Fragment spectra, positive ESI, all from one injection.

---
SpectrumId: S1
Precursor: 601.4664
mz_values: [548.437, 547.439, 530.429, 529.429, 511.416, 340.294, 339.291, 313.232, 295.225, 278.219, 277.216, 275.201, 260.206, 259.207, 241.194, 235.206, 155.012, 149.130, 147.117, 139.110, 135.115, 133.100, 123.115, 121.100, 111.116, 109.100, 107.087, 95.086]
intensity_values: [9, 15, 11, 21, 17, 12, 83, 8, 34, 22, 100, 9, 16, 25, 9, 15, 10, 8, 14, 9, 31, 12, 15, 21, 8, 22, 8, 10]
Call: Ion formula probably C34H65O8+. A better scan would help confirm this. RT = 6.9 min

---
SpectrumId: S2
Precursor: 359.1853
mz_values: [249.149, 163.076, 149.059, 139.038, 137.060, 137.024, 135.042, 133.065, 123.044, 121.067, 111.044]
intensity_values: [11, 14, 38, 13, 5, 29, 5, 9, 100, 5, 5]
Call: Ion formula probably C21H27O5+. This ion alone may not settle the call. RT = 6.7 min.
Annotated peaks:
111.044 = C6H7O2+
123.044 = C7H7O2+
133.065 = C9H9O+
137.060 = C8H9O2+
139.038 = C7H7O3+
149.059 = C9H9O2+

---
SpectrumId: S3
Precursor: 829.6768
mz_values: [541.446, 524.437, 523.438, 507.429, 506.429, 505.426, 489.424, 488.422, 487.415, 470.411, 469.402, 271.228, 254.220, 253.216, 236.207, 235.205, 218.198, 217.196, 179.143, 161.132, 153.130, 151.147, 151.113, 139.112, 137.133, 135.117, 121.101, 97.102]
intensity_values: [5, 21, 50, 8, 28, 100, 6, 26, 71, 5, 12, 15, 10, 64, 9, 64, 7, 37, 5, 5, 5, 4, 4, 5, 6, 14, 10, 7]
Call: Low-mass fragments fit 137.133 C10H17+, 135.117 C10H15+, 121.101 C9H13+. RT = 8.7 min

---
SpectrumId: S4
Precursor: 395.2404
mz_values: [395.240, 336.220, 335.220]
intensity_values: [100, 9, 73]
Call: Ion formula probably C20H36NaO6+. This ion alone may not settle the call. RT = 7.0 min.
Annotated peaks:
335.220 = C20H31O4+
395.240 = precursor

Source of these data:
Source given for the study: food metagenome
Mass spectrometer: maXis
Method: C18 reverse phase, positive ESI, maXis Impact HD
Material: food
Extract: ethanol-water
Data set: GFOP - Food - Plate1-26;28
